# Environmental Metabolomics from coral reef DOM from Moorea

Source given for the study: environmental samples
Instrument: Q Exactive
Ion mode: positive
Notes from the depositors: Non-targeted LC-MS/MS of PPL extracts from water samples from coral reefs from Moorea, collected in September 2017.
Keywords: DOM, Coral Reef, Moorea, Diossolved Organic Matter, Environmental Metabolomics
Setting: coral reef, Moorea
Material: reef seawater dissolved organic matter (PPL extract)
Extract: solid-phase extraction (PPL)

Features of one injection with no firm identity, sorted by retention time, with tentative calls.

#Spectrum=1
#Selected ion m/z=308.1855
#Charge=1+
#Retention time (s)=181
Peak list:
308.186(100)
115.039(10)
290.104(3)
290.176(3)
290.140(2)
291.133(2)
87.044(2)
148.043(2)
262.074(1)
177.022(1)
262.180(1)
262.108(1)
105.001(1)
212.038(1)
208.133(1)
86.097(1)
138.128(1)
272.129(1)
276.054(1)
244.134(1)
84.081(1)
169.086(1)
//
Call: Tentative composition C17H26NO4+. Confidence 0.79.
Peak formulas, by exact mass: 84.081: C5H10N+; 86.097: C5H12N+; 87.044: C4H7O2+; 115.039: C5H7O3+; 138.128: C9H16N+; 169.086: C9H13O3+; 208.133: C12H18NO2+; 244.134: C15H18NO2+ (loss of C2H8O2); 262.180: C16H24NO2+ (loss of CH2O2); 290.176: C17H24NO3+ (loss of H2O); 308.186: C17H26NO4+ (precursor)

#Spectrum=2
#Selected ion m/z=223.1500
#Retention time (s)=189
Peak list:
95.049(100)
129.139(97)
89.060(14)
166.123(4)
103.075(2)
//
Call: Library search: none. No confident formula.

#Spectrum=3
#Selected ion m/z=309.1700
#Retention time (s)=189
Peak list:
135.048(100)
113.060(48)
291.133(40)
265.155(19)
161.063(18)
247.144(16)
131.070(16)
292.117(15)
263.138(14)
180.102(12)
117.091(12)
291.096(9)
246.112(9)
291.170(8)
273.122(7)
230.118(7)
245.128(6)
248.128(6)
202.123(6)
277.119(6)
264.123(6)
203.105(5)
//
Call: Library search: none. No confident formula. By mass alone: 131.070 C6H11O3+, 117.091 C6H13O2+, 113.060 C6H9O2+.
